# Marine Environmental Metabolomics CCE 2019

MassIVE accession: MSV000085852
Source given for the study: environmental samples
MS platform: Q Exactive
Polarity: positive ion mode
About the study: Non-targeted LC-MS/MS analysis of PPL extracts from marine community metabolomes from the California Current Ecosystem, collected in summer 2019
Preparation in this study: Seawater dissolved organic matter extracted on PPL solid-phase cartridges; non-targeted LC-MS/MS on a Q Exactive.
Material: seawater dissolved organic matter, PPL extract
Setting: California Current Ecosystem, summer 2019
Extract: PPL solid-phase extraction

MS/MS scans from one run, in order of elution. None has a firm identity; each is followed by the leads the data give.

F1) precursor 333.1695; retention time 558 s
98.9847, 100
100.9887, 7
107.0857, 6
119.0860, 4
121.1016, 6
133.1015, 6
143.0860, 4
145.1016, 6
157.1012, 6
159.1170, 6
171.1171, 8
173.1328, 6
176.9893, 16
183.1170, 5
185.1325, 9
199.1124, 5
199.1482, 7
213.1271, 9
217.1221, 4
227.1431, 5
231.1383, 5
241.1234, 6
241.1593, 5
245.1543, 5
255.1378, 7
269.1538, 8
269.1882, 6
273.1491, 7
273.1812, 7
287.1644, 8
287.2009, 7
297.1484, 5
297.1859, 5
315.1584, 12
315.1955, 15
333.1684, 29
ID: Composition C19H25O5+; not identified further. A better scan would help confirm this. Some main peaks are unassigned, so the spectrum may be mixed.

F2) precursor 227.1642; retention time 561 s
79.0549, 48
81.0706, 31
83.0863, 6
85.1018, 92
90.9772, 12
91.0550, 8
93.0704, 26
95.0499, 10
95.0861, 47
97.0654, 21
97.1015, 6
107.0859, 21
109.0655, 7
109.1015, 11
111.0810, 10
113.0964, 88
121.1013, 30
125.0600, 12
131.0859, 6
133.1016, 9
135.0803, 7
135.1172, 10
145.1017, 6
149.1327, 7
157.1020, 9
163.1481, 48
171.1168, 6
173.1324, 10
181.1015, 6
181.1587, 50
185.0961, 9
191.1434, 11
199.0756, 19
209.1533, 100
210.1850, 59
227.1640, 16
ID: C13H23O3+; most likely C13H22O3 as [M+H]+. No structure assigned. (p = 0.80).
Peak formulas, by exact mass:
- 227.1640 = C13H23O3+ precursor
- 209.1533 = C13H21O2+ (H2O lost)
- 191.1434 = C13H19O+ (2 H2O lost)
- 181.1587 = C12H21O+ (CH2O2 lost)
- 173.1324 = C13H17+ (3 H2O lost)
- 163.1481 = C12H19+ (CH2O2 + H2O lost)
- 157.1020 = C12H13+ (CH10O3 lost)
- 149.1327 = C11H17+ (C2H6O3 lost)
- 145.1017 = C11H13+ (C2H10O3 lost)
- 135.1172 = C10H15+ (C3H8O3 lost)
- 133.1016 = C10H13+ (C3H10O3 lost)
- 131.0859 = C10H11+ (C3H12O3 lost)
- 125.0600 = C7H9O2+
- 121.1013 = C9H13+
- 113.0964 = C7H13O+
- 111.0810 = C7H11O+
- 109.1015 = C8H13+
- 109.0655 = C7H9O+
- 107.0859 = C8H11+
- 97.1015 = C7H13+
- 97.0654 = C6H9O+
- 95.0861 = C7H11+
- 95.0499 = C6H7O+
- 93.0704 = C7H9+
- 91.0550 = C7H7+
- 85.1018 = C6H13+
- 83.0863 = C6H11+
- 81.0706 = C6H9+
- 79.0549 = C6H7+

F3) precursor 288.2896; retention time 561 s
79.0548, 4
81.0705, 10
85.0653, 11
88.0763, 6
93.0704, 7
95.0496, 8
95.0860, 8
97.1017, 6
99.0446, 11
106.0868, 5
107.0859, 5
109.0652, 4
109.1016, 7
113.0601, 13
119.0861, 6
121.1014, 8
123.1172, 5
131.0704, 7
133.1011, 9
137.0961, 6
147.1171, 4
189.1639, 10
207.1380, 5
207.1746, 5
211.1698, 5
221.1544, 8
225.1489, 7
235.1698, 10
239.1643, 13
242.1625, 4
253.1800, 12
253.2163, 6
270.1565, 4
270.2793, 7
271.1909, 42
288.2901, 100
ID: Tentative composition C17H38NO2+.

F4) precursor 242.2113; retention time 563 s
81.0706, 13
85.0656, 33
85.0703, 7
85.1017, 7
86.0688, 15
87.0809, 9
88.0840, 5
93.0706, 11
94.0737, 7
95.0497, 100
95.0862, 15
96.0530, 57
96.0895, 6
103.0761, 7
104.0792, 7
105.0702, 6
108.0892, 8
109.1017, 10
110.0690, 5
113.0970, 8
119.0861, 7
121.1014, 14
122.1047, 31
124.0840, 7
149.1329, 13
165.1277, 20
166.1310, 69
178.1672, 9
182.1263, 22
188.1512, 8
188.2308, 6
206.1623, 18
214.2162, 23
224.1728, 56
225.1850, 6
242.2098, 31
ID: C14H28NO2+; most likely C14H24O2 as [M+NH4]+. No structure assigned.

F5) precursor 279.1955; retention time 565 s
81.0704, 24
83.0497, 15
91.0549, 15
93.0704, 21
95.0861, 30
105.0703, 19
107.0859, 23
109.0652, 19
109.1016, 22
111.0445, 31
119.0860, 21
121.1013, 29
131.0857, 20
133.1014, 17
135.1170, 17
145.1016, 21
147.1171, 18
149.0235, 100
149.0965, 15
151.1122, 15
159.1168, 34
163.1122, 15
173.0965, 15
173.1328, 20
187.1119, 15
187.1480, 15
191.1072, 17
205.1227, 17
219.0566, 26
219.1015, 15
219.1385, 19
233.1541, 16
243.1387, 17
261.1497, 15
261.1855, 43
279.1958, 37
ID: Composition C17H27O3+; not identified further. (p = 0.99).
Peak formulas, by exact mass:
- 279.1958 = C17H27O3+ precursor
- 261.1855 = C17H25O2+ (H2O lost)
- 233.1541 = C15H21O2+ (C2H6O lost)
- 219.1385 = C14H19O2+ (C3H8O lost)
- 205.1227 = C13H17O2+ (C4H10O lost)
- 191.1072 = C12H15O2+ (C5H12O lost)
- 187.1480 = C14H19+ (C3H8O3 lost)
- 173.1328 = C13H17+
- 163.1122 = C11H15O+
- 159.1168 = C12H15+
- 151.1122 = C10H15O+
- 149.0965 = C10H13O+
- 147.1171 = C11H15+
- 145.1016 = C11H13+
- 135.1170 = C10H15+
- 133.1014 = C10H13+
- 131.0857 = C10H11+
- 121.1013 = C9H13+
- 119.0860 = C9H11+
- 111.0445 = C6H7O2+
- 109.1016 = C8H13+
- 109.0652 = C7H9O+
- 107.0859 = C8H11+
- 105.0703 = C8H9+
- 95.0861 = C7H11+
- 93.0704 = C7H9+
- 91.0549 = C7H7+
- 83.0497 = C5H7O+
- 81.0704 = C6H9+

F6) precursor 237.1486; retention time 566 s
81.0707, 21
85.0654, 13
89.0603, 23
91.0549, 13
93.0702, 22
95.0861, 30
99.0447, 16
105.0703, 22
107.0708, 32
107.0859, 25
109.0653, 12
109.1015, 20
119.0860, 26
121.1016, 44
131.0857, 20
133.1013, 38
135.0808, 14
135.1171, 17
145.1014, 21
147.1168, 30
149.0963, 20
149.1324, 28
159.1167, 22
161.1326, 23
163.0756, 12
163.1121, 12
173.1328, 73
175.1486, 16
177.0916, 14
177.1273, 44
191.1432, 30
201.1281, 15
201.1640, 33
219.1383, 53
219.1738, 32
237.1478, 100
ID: Mass differences fit H2O to 219.1383, CH2O2 to 191.1432, C2H4O2 to 177.1273, CH2O2 + H2O to 173.1328. Small ions: 173.1328 C13H17+, 163.1121 C11H15O+, 161.1326 C12H17+, 149.0963 C10H13O+, 147.1168 C11H15+, 145.1014 C11H13+, 135.1171 C10H15+, 135.0808 C9H11O+, 133.1013 C10H13+, 131.0857 C10H11+, 121.1016 C9H13+, 119.0860 C9H11+, 109.1015 C8H13+, 109.0653 C7H9O+, 107.0859 C8H11+, 107.0708 C4H11O3+, 105.0703 C8H9+, 99.0447 C5H7O2+, 95.0861 C7H11+, 93.0702 C7H9+, 91.0549 C7H7+, 89.0603 C4H9O2+, 85.0654 C5H9O+. No confident formula. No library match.

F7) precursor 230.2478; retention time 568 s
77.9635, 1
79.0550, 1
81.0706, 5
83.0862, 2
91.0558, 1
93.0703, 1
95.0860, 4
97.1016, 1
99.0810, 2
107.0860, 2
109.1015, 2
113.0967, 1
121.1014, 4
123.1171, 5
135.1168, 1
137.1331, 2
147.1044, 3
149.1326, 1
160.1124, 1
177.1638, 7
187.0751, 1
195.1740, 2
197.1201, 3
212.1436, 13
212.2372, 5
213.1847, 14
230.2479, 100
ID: Tentative composition C14H32NO+.

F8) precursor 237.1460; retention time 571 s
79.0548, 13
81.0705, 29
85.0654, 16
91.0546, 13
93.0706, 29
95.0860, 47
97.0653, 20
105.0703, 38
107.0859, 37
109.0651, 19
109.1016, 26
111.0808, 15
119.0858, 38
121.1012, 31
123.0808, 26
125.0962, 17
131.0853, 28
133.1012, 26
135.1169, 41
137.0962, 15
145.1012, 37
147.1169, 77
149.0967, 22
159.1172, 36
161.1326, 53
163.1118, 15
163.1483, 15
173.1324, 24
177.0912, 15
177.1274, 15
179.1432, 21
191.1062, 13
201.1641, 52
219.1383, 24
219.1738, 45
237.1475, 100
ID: Tentative composition C12H22NaO3+. (p = 0.79).
Peak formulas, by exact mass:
- 237.1475 = C12H22NaO3+ precursor
- 179.1432 = C12H19O+ (H3NaO2 lost)
- 177.1274 = C12H17O+ (H5NaO2 lost)
- 163.1483 = C12H19+ (H3NaO3 lost)
- 163.1118 = C11H15O+ (CH7NaO2 lost)
- 161.1326 = C12H17+ (H5NaO3 lost)
- 159.1172 = C12H15+ (H7NaO3 lost)
- 149.0967 = C10H13O+ (C2H9NaO2 lost)
- 147.1169 = C11H15+ (CH7NaO3 lost)
- 145.1012 = C11H13+ (CH9NaO3 lost)
- 137.0962 = C9H13O+
- 135.1169 = C10H15+
- 133.1012 = C10H13+
- 131.0853 = C10H11+
- 125.0962 = C8H13O+
- 123.0808 = C8H11O+
- 121.1012 = C9H13+
- 119.0858 = C9H11+
- 111.0808 = C7H11O+
- 109.1016 = C8H13+
- 109.0651 = C7H9O+
- 107.0859 = C8H11+
- 105.0703 = C8H9+
- 97.0653 = C6H9O+
- 95.0860 = C7H11+
- 93.0706 = C7H9+
- 91.0546 = C7H7+
- 85.0654 = C5H9O+
- 81.0705 = C6H9+
- 79.0548 = C6H7+

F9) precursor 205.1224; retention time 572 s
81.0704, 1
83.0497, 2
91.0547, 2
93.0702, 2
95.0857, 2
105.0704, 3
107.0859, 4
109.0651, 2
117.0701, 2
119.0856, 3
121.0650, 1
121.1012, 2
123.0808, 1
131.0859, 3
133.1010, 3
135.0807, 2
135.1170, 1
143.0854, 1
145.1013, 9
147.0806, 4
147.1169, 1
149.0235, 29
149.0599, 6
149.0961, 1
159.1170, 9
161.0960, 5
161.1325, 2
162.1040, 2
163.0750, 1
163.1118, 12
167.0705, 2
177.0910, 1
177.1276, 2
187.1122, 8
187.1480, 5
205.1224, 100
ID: Composition C13H17O2+; not identified further. (p = 0.99).
Peak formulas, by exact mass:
- 205.1224 = C13H17O2+ precursor
- 187.1122 = C13H15O+ (H2O lost)
- 177.1276 = C12H17O+ (CO lost)
- 177.0910 = C11H13O2+ (C2H4 lost)
- 163.1118 = C11H15O+ (C2H2O lost)
- 163.0750 = C10H11O2+ (C3H6 lost)
- 161.1325 = C12H17+ (CO2 lost)
- 161.0960 = C11H13O+ (C2H4O lost)
- 159.1170 = C12H15+ (CH2O2 lost)
- 149.0961 = C10H13O+ (C3H4O lost)
- 149.0599 = C9H9O2+ (C4H8 lost)
- 147.1169 = C11H15+ (C2H2O2 lost)
- 147.0806 = C10H11O+ (C3H6O lost)
- 145.1013 = C11H13+ (C2H4O2 lost)
- 143.0854 = C11H11+ (C2H6O2 lost)
- 135.1170 = C10H15+ (C3H2O2 lost)
- 135.0807 = C9H11O+ (C4H6O lost)
- 133.1010 = C10H13+ (C3H4O2 lost)
- 131.0859 = C10H11+ (C3H6O2 lost)
- 123.0808 = C8H11O+ (C5H6O lost)
- 121.1012 = C9H13+ (C4H4O2 lost)
- 121.0650 = C8H9O+ (C5H8O lost)
- 119.0856 = C9H11+ (C4H6O2 lost)
- 117.0701 = C9H9+ (C4H8O2 lost)
- 109.0651 = C7H9O+ (C6H8O lost)
- 107.0859 = C8H11+ (C5H6O2 lost)
- 105.0704 = C8H9+
- 95.0857 = C7H11+
- 93.0702 = C7H9+
- 91.0547 = C7H7+
- 83.0497 = C5H7O+
- 81.0704 = C6H9+

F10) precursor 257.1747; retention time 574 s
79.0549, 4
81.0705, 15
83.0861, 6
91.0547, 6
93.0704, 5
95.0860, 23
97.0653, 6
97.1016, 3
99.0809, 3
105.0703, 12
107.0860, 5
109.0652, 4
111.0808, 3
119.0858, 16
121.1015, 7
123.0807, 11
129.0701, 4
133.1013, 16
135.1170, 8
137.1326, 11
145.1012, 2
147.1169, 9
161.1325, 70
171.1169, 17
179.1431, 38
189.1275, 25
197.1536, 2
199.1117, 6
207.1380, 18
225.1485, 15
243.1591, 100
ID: Tentatively the lipid FA 13:2;O2 methyl ester (C14H24O4, [M+H]+). (p = 0.56).
Peak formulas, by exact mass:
- 243.1591 = C13H23O4+ (CH2 lost)
- 225.1485 = C13H21O3+ (CH4O lost)
- 207.1380 = C13H19O2+ (CH6O2 lost)
- 189.1275 = C13H17O+ (CH8O3 lost)
- 179.1431 = C12H19O+ (C2H6O3 lost)
- 171.1169 = C13H15+ (CH10O4 lost)
- 161.1325 = C12H17+ (C2H8O4 lost)
- 147.1169 = C11H15+
- 137.1326 = C10H17+
- 135.1170 = C10H15+
- 133.1013 = C10H13+
- 123.0807 = C8H11O+
- 121.1015 = C9H13+
- 119.0858 = C9H11+
- 107.0860 = C8H11+
- 105.0703 = C8H9+
- 97.0653 = C6H9O+
- 95.0860 = C7H11+
- 93.0704 = C7H9+
- 91.0547 = C7H7+
- 83.0861 = C6H11+
- 81.0705 = C6H9+

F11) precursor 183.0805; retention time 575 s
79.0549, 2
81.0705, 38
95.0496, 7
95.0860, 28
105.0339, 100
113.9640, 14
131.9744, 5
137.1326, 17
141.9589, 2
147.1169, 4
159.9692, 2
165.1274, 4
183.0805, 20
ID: Likely Benzophenone, O=C(c1ccccc1)c1ccccc1 (C13H10O, [M+H]+). (p = 0.73).
Possible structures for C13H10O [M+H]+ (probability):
- Benzophenone, O=C(c1ccccc1)c1ccccc1 0.73
- C=C1C=CC=C1C(=O)c1ccccc1 (in silico) 0.04
- other 0.23
Peak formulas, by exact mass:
- 183.0805 = C13H11O+ precursor
- 105.0339 = C7H5O+ benzoyl
- 95.0496 = C6H7O+ (C7H4 lost)

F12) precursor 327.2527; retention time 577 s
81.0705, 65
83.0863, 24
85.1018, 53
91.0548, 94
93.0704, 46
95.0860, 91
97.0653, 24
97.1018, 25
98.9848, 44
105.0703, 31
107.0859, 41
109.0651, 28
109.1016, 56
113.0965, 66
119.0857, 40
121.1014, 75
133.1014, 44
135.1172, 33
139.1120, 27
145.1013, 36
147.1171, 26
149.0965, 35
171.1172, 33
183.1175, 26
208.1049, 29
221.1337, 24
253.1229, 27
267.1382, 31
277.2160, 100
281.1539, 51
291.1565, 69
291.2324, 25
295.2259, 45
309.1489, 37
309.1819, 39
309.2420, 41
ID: C19H35O4+; most likely C19H34O4 as [M+H]+. No structure assigned. (p = 0.90).
Peak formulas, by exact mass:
- 291.2324 = C19H31O2+ (2 H2O lost)
- 171.1172 = C13H15+
- 149.0965 = C10H13O+
- 147.1171 = C11H15+
- 145.1013 = C11H13+
- 139.1120 = C9H15O+
- 135.1172 = C10H15+
- 133.1014 = C10H13+
- 121.1014 = C9H13+
- 119.0857 = C9H11+
- 113.0965 = C7H13O+
- 109.1016 = C8H13+
- 109.0651 = C7H9O+
- 107.0859 = C8H11+
- 105.0703 = C8H9+
- 97.1018 = C7H13+
- 97.0653 = C6H9O+
- 95.0860 = C7H11+
- 93.0704 = C7H9+
- 91.0548 = C7H7+
- 85.1018 = C6H13+
- 83.0863 = C6H11+
- 81.0705 = C6H9+

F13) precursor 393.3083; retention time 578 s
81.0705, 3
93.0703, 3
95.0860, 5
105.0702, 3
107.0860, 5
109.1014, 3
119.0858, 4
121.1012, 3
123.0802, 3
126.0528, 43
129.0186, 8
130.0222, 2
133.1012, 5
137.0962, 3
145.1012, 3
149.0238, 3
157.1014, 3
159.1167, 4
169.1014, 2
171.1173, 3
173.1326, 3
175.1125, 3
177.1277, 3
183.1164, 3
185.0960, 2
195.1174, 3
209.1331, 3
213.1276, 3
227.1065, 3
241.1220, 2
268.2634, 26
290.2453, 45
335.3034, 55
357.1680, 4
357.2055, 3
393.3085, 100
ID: Tentatively Myristamidopropyl betaine, CCCCCCCCCCCCCC(=O)NCCC[N+](C)(C)CC(=O)[O-] or a related isomer (C21H42N2O3, [M+Na]+). (p = 0.65).
Possible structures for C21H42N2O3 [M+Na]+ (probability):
- Myristamidopropyl betaine, CCCCCCCCCCCCCC(=O)NCCC[N+](C)(C)CC(=O)[O-] 0.65
- other 0.35
Peak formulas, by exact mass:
- 393.3085 = C21H42N2NaO3+ precursor
- 335.3034 = C19H40N2NaO+ (C2H2O2 lost)
- 268.2634 = C17H34NO+
- 177.1277 = C12H17O+
- 175.1125 = C12H15O+
- 173.1326 = C13H17+
- 171.1173 = C13H15+
- 169.1014 = C13H13+
- 159.1167 = C12H15+
- 157.1014 = C12H13+
- 145.1012 = C11H13+
- 137.0962 = C9H13O+
- 133.1012 = C10H13+
- 126.0528 = C4H9NNaO2+
- 123.0802 = C8H11O+
- 121.1012 = C9H13+
- 119.0858 = C9H11+
- 109.1014 = C8H13+
- 107.0860 = C8H11+
- 105.0702 = C8H9+
- 95.0860 = C7H11+
- 93.0703 = C7H9+
- 81.0705 = C6H9+

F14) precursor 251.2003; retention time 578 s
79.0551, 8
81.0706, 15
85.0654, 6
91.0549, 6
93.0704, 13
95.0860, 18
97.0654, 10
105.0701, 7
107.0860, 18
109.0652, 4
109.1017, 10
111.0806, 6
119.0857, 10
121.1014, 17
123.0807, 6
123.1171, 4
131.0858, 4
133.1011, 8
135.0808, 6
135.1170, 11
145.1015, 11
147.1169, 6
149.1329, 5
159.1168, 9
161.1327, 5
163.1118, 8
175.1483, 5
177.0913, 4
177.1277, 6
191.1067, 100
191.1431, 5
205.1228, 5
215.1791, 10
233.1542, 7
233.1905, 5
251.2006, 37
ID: Composition C16H27O2+; not identified further.

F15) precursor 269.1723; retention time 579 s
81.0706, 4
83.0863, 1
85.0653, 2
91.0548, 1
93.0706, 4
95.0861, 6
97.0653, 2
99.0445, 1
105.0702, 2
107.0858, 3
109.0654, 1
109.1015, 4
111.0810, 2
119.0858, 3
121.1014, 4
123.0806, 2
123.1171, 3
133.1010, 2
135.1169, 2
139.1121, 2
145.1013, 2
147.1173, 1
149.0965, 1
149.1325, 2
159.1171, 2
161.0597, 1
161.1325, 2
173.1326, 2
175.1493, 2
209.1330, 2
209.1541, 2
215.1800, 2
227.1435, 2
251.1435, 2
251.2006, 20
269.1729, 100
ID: Small ions: 85.0653 C5H9O+, 83.0863 C6H11+. No confident formula. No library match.

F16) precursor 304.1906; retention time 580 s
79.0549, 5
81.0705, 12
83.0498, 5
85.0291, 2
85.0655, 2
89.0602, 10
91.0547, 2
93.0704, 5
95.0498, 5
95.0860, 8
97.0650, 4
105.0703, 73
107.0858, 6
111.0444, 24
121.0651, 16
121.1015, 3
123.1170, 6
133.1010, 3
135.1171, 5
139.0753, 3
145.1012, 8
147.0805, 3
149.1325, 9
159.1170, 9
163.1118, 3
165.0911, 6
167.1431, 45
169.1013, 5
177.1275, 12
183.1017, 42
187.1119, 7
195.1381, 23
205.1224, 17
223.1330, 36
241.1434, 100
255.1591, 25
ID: C18H26NO3+; most likely C18H22O3 as [M+NH4]+. No structure assigned. (p = 0.89).
Peak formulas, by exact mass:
- 223.1330 = C13H19O3+ (C5H7N lost)
- 205.1224 = C13H17O2+ (C5H9NO lost)
- 195.1381 = C12H19O2+
- 187.1119 = C13H15O+
- 183.1017 = C10H15O3+
- 177.1275 = C12H17O+
- 169.1013 = C13H13+
- 167.1431 = C11H19O+
- 165.0911 = C10H13O2+
- 159.1170 = C12H15+
- 149.1325 = C11H17+
- 145.1012 = C11H13+
- 135.1171 = C10H15+
- 123.1170 = C9H15+
- 121.0651 = C8H9O+
- 111.0444 = C6H7O2+
- 107.0858 = C8H11+
- 105.0703 = C8H9+
- 97.0650 = C6H9O+
- 95.0860 = C7H11+
- 95.0498 = C6H7O+
- 93.0704 = C7H9+
- 83.0498 = C5H7O+
- 81.0705 = C6H9+
- 79.0549 = C6H7+
